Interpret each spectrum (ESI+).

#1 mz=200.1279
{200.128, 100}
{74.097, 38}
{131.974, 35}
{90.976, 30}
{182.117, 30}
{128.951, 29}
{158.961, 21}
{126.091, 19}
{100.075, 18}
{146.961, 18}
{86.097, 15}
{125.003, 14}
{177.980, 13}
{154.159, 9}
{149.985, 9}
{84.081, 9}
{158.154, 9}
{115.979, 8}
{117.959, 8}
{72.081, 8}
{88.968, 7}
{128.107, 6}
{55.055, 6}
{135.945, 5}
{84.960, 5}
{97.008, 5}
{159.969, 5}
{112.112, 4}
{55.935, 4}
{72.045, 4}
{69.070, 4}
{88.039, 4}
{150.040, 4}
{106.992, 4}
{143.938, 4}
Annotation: Ion formula C10H18NO3+; adduct and structure open. Retention 7.2 min.

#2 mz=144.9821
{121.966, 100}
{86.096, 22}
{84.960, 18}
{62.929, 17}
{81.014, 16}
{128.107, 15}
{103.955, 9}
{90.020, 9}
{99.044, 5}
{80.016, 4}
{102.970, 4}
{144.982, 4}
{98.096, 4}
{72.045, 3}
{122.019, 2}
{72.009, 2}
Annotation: Reads as inorganic or metal-containing ion. This scan alone may not settle the call. Retention 7.3 min.

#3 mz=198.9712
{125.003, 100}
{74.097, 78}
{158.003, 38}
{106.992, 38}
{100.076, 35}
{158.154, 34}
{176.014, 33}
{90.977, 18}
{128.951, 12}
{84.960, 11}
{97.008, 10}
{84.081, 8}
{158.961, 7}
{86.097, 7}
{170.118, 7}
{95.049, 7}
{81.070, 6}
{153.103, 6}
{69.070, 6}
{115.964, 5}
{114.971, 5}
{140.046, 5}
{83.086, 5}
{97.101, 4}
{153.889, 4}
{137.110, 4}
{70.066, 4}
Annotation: Unassigned. Retention 7.3 min.

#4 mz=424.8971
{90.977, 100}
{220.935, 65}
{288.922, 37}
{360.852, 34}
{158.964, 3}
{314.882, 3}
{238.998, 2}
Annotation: Reads as inorganic or metal-containing ion. This scan alone may not settle the call. Retention 7.3 min.

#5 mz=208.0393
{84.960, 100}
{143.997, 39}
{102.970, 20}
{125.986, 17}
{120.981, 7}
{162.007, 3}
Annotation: Probably not a sample metabolite as such: calcium adduct ion, CaC7H10N3O2+. Retention 7.3 min.

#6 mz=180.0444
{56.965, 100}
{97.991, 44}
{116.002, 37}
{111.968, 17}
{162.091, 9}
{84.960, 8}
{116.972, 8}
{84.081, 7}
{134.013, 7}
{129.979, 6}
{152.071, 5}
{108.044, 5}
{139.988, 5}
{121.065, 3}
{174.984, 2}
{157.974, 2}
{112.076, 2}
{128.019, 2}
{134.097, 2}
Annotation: Probably not a sample metabolite as such: calcium adduct ion, CaC6H10N3O+. Retention 7.3 min.

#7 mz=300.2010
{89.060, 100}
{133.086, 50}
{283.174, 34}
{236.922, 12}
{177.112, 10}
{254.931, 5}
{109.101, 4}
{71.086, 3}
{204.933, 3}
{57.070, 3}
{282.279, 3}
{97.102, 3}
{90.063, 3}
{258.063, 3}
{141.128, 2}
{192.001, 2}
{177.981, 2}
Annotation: Likely Hexaethylene glycol, OCCOCCOCCOCCOCCOCCO (C12H26O7, [M+NH4]+). Retention 7.3 min.
Structure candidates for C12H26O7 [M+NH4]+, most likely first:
  Hexaethylene glycol, OCCOCCOCCOCCOCCOCCO (0.78)
  other (0.22)
Peaks:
  89.060 C4H9O2+ (*CCOCCO)
  133.086 C6H13O3+ (*CCOCCOCCO)
  283.174 C12H27O7+ loss of NH3

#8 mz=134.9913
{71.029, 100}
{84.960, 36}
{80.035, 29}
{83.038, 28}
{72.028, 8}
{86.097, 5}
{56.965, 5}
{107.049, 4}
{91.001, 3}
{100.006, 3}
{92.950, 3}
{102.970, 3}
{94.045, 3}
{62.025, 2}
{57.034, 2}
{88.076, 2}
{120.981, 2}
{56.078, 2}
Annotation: Reads as inorganic or metal-containing ion. This scan alone may not settle the call. Retention 7.3 min.

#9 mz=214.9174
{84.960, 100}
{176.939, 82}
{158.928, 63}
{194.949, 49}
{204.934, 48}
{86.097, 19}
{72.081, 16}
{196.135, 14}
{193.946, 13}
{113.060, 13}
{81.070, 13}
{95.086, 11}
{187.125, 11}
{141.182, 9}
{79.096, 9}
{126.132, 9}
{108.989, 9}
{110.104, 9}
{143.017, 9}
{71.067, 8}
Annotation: Reads as inorganic or metal-containing ion. Retention 7.4 min.

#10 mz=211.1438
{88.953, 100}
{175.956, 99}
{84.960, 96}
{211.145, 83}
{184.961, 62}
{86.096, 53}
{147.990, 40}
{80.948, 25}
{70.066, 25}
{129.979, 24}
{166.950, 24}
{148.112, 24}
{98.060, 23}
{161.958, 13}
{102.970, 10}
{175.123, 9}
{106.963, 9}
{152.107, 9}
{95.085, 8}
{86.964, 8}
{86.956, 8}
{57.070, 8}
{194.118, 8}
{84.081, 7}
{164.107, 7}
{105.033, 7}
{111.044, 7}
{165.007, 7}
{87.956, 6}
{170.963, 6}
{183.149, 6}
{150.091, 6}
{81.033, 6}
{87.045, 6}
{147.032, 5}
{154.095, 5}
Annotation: Best ion formula, uncertain: C11H19N2O2+. This scan alone may not settle the call. Much of the strong signal is not assigned to this ion. Retention 7.4 min.

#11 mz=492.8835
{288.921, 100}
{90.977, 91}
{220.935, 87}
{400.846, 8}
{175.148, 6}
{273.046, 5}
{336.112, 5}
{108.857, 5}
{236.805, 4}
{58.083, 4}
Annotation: Reads as inorganic or metal-containing ion. Retention 7.4 min.

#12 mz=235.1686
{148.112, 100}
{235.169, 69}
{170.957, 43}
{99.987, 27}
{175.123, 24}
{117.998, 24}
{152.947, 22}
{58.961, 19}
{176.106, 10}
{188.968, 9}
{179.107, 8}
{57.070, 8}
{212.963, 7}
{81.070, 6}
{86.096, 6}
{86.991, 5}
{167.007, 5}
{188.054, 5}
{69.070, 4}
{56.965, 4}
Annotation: Best ion formula, uncertain: C15H23O2+. This spectrum alone may not be enough to confirm it. Much of the strong signal is not assigned to this ion. Retention 7.4 min.

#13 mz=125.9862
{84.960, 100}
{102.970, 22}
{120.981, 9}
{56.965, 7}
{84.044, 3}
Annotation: Probably not a sample metabolite as such: calcium adduct ion, CaC3H4NO2+. Retention 7.4 min.

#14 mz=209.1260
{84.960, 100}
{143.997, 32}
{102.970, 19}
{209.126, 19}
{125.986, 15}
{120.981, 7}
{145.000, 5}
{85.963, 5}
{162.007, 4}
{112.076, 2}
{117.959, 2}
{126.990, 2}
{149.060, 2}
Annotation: Ion formula C9H18N2NaO2+; adduct and structure open. This ion alone may not settle the call. Much of the strong signal is not assigned to this ion. Retention 7.4 min.

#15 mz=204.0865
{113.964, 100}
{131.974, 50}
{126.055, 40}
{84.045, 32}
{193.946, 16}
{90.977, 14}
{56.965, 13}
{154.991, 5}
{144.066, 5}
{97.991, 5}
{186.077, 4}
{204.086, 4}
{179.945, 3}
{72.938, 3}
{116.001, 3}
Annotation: Ion formula C8H14NO5+; adduct and structure open. This scan alone may not settle the call. Much of the strong signal is not assigned to this ion. Retention 7.4 min.

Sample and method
Mass spectrometer: Q Exactive
Study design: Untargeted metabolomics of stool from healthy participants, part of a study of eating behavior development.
Method: C18 RP-UHPLC, Q Exactive, positive mode
Run type: blank
Project: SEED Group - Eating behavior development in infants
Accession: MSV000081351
